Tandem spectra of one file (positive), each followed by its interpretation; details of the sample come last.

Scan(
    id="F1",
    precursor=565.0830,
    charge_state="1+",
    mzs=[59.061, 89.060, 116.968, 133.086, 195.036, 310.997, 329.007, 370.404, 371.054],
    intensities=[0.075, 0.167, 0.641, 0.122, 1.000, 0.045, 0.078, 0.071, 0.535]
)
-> Small ions: 133.086 C6H13O3+, 89.060 C4H9O2+, 59.061 C2H7N2+. Possible markers: 89.060 (polyethylene glycol unit). No confident formula. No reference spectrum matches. Observed at 10.1 min.

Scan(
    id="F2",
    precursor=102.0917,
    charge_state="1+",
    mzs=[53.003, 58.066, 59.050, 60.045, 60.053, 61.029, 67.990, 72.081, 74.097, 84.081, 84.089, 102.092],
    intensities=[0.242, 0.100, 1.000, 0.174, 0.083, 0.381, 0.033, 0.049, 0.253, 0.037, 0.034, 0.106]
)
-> Ion formula probably C5H12NO+. (p = 0.90). Observed at 10.1 min.
Annotated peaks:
  m/z 102.092 precursor
  m/z 74.097 C4H12N+ (loss of CO)
  m/z 72.081 C4H10N+ (loss of CH2O)
  m/z 60.045 C2H6NO+ (loss of C3H6)
  m/z 59.050 C3H7O+ (loss of C2H5N)
  m/z 58.066 C3H8N+ (loss of C2H4O)

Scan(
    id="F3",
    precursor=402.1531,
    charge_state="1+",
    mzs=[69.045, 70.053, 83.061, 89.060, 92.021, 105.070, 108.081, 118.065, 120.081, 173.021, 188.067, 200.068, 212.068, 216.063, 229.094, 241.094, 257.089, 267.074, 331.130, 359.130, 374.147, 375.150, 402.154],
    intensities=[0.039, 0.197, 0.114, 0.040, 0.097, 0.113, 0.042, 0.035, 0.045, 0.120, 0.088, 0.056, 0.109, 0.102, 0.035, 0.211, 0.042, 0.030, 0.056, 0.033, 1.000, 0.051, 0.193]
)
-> Small ions: 105.070 C8H9+, 83.061 C4H7N2+. No confident formula. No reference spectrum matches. Observed at 10.2 min.

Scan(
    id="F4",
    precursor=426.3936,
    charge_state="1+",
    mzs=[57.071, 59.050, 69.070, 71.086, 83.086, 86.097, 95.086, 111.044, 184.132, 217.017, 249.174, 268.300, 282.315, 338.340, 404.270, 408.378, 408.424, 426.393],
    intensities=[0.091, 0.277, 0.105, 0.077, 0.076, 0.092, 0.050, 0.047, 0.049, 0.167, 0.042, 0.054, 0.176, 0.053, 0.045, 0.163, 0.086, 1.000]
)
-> Ion formula probably C26H52NO3+. (p = 0.76). Observed at 10.2 min.
Annotated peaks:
  m/z 426.393 precursor
  m/z 268.300 C18H38N+
  m/z 111.044 C6H7O2+
  m/z 95.086 C7H11+
  m/z 86.097 C5H12N+
  m/z 83.086 C6H11+
  m/z 71.086 C5H11+
  m/z 69.070 C5H9+
  m/z 59.050 C3H7O+
  m/z 57.071 C4H9+

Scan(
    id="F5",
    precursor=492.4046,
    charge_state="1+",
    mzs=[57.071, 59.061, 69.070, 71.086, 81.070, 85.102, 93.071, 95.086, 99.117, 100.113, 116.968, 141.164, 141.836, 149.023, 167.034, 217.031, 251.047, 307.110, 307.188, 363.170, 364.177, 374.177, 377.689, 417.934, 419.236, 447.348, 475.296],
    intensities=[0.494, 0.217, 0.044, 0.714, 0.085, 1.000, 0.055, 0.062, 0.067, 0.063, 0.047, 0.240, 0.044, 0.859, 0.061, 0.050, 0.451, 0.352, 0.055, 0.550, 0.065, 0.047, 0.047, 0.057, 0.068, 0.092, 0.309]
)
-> [M+NH4]+ of C30H50O4; a weak lead is Diundecyl phthalate, CCCCCCCCCCCOC(=O)c1ccccc1C(=O)OCCCCCCCCCCC or something close to it. (p = 0.58). Observed at 10.2 min.
Annotated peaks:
  m/z 447.348 C28H47O4+ (loss of C2H7N)
  m/z 167.034 C8H7O4+
  m/z 149.023 C8H5O3+
  m/z 141.164 C10H21+
  m/z 99.117 C7H15+
  m/z 95.086 C7H11+
  m/z 93.071 C7H9+
  m/z 85.102 C6H13+
  m/z 81.070 C6H9+
  m/z 71.086 C5H11+
  m/z 69.070 C5H9+
  m/z 57.071 C4H9+

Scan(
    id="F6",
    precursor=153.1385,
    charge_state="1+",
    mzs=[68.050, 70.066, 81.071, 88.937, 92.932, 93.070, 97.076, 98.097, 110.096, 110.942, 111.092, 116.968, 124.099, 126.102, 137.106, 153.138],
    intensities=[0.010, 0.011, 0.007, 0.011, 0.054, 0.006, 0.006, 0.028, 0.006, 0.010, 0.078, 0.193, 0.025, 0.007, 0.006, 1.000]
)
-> Composition C9H17N2+; not identified further. Observed at 10.2 min.

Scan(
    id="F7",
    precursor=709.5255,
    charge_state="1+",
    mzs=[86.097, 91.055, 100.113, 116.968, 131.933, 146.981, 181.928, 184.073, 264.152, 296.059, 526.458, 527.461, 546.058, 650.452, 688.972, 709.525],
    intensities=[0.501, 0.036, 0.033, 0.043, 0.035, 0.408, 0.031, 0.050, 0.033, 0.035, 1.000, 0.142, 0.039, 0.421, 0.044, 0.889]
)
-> Composition C38H75N2NaO6P+; not identified further. Likely class: Sphingolipids. (p = 0.99). Observed at 10.2 min.
Annotated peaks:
  m/z 709.525 precursor
  m/z 650.452 C35H66NNaO6P+ (loss of C3H9N)
  m/z 86.097 C5H12N+

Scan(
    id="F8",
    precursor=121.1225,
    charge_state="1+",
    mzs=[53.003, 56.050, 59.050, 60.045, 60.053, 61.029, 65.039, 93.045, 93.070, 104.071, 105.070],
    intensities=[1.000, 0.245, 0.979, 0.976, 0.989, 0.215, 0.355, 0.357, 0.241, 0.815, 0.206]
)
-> No confident formula. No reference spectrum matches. Observed at 10.2 min.

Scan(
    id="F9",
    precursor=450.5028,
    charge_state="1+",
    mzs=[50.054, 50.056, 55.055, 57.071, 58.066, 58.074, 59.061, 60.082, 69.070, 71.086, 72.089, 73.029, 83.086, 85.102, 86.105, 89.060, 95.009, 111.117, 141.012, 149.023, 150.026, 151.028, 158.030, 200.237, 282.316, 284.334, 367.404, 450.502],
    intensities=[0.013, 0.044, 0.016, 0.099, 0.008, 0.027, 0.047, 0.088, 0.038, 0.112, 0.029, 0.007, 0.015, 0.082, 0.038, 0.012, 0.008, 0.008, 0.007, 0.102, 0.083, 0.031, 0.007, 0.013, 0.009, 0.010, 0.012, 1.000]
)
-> Likely formula C31H64N ([M]+, ion C31H64N+). (p = 0.74). Observed at 10.2 min.
Annotated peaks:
  m/z 450.502 precursor
  m/z 282.316 C19H40N+
  m/z 111.117 C8H15+
  m/z 85.102 C6H13+
  m/z 83.086 C6H11+
  m/z 71.086 C5H11+
  m/z 69.070 C5H9+
  m/z 60.082 C3H10N+
  m/z 58.066 C3H8N+
  m/z 57.071 C4H9+
  m/z 55.055 C4H7+
Chance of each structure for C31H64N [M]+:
  CCCCCCCCC=CCCCCCCCCCCCCCCCCCC[N+](C)(C)C (in silico), p=9%
  CCCCCCCCC=CCCCCCCCC[N+](C)(C)CCCCCCCCCCC (in silico), p=6%
  none of these, p=85%

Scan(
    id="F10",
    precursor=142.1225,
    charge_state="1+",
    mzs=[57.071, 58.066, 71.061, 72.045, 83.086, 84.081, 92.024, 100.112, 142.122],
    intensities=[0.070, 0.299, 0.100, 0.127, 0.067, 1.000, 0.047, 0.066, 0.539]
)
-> Likely formula C8H15NO ([M+H]+, ion C8H16NO+). (p = 0.71). Observed at 10.2 min.
Annotated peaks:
  m/z 142.122 precursor
  m/z 100.112 C6H14N+ (loss of C2H2O)
  m/z 84.081 C5H10N+ (loss of C3H6O)
  m/z 83.086 C6H11+ (loss of C2H5NO)
  m/z 72.045 C3H6NO+ (loss of C5H10)
  m/z 58.066 C3H8N+ (loss of C5H8O)
  m/z 57.071 C4H9+ (loss of C4H7NO)

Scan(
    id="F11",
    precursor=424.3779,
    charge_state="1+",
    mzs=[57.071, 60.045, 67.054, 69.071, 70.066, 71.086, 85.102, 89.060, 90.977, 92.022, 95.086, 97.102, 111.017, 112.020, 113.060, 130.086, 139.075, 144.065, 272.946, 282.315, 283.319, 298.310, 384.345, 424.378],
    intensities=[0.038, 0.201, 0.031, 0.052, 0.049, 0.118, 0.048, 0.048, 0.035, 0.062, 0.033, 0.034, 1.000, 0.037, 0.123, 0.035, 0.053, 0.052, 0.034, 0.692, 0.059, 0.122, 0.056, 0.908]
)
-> Ion formula probably C26H50NO3+. (p = 0.53). Observed at 10.2 min.
Annotated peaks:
  m/z 424.378 precursor
  m/z 298.310 C19H40NO+
  m/z 282.315 C19H40N+
  m/z 144.065 C6H10NO3+
  m/z 139.075 C8H11O2+
  m/z 113.060 C6H9O2+
  m/z 85.102 C6H13+
  m/z 71.086 C5H11+
  m/z 70.066 C4H8N+
  m/z 69.071 C5H9+
  m/z 60.045 C2H6NO+

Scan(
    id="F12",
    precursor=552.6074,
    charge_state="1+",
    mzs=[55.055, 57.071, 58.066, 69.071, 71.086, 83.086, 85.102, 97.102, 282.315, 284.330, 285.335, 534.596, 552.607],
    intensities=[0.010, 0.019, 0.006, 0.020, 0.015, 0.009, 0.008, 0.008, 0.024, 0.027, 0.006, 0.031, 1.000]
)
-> Likely formula C37H77NO ([M+H]+, ion C37H78NO+). (p = 0.84). Observed at 10.2 min.
Annotated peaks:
  m/z 552.607 precursor
  m/z 282.315 C19H40N+
  m/z 97.102 C7H13+
  m/z 85.102 C6H13+
  m/z 83.086 C6H11+
  m/z 71.086 C5H11+
  m/z 69.071 C5H9+
  m/z 58.066 C3H8N+
  m/z 57.071 C4H9+
  m/z 55.055 C4H7+
Chance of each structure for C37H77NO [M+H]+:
  CCCCCCCCCCCCCCCCCCN(C)CC(O)CCCCCCCCCCCCCCCC (in silico), p=12%
  none of these, p=88%

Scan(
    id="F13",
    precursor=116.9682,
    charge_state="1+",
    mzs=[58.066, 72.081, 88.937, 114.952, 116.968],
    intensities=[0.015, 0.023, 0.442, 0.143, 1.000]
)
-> Reads as inorganic or metal-containing ion. (p = 0.80). Observed at 10.2 min.

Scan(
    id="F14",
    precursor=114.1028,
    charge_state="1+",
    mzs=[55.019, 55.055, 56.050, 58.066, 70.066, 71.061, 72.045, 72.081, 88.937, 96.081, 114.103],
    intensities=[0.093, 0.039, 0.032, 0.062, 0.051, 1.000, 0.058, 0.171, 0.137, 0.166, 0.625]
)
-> Likely formula C5H11N3 ([M+H]+, ion C5H12N3+). (p = 0.73). Observed at 10.2 min.
Annotated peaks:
  m/z 114.103 precursor
  m/z 72.081 C4H10N+ (loss of CH2N2)
  m/z 71.061 C3H7N2+ (loss of C2H5N)
  m/z 70.066 C4H8N+ (loss of CH4N2)
  m/z 58.066 C3H8N+ (loss of C2H4N2)

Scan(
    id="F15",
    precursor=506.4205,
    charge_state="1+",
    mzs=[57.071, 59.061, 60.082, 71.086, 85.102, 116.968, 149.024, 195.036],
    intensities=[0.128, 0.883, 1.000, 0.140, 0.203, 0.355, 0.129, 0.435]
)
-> Ion formula probably C31H56NO4+. This spectrum alone may not be enough to confirm it. Much of the strong signal is not assigned to this ion. Observed at 10.2 min.

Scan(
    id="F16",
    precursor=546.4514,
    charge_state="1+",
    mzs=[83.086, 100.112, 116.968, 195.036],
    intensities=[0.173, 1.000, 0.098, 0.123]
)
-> Formula candidates: C34H60NO4+ (61% of fragment height). If C34H60NO4+: fragments: 100.112 C6H14N+, 83.086 C6H11+. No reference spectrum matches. Observed at 10.3 min.

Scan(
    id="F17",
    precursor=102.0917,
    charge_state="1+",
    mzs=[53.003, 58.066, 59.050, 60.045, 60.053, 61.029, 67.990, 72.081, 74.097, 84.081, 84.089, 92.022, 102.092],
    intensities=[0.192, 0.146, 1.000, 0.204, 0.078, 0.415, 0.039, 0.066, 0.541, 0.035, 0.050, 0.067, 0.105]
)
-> Ion formula probably C5H12NO+. Possibly formed in the source. (p = 0.90). Observed at 10.3 min.
Annotated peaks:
  m/z 102.092 precursor
  m/z 74.097 C4H12N+ (loss of CO)
  m/z 72.081 C4H10N+ (loss of CH2O)
  m/z 60.045 C2H6NO+ (loss of C3H6)
  m/z 59.050 C3H7O+ (loss of C2H5N)
  m/z 58.066 C3H8N+ (loss of C2H4O)

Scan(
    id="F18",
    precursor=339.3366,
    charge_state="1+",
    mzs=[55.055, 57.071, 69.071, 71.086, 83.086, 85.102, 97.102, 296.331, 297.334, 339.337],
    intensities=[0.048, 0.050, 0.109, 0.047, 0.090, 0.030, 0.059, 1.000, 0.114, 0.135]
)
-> Composition C21H43N2O+; not identified further. Observed at 10.3 min.

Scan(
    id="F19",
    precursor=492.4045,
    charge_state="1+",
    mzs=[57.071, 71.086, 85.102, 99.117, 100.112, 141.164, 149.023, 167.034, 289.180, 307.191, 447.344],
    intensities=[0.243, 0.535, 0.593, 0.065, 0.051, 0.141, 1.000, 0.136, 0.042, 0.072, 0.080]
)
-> [M+NH4]+ of C30H50O4; a weak lead is Diundecyl phthalate, CCCCCCCCCCCOC(=O)c1ccccc1C(=O)OCCCCCCCCCCC or something close to it. Likely class: Benzene and substituted derivatives. (p = 0.58). Observed at 10.3 min.
Annotated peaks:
  m/z 307.191 C18H27O4+
  m/z 167.034 C8H7O4+
  m/z 149.023 C8H5O3+
  m/z 141.164 C10H21+
  m/z 99.117 C7H15+
  m/z 85.102 C6H13+
  m/z 71.086 C5H11+
  m/z 57.071 C4H9+
Chance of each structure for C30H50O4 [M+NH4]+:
  Diundecyl phthalate, CCCCCCCCCCCOC(=O)c1ccccc1C(=O)OCCCCCCCCCCC, p=9%
  1-O-decyl 2-O-dodecyl benzene-1,2-dicarboxylate, CCCCCCCCCCCCOC(=O)c1ccccc1C(=O)OCCCCCCCCCC, p=4%
  bis(9-methyldecyl) benzene-1,2-dicarboxylate, CC(C)CCCCCCCCOC(=O)c1ccccc1C(=O)OCCCCCCCCC(C)C, p=3%
  none of these, p=84%

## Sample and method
Species: Homo sapiens
MS platform: Q-Exactive MS
Study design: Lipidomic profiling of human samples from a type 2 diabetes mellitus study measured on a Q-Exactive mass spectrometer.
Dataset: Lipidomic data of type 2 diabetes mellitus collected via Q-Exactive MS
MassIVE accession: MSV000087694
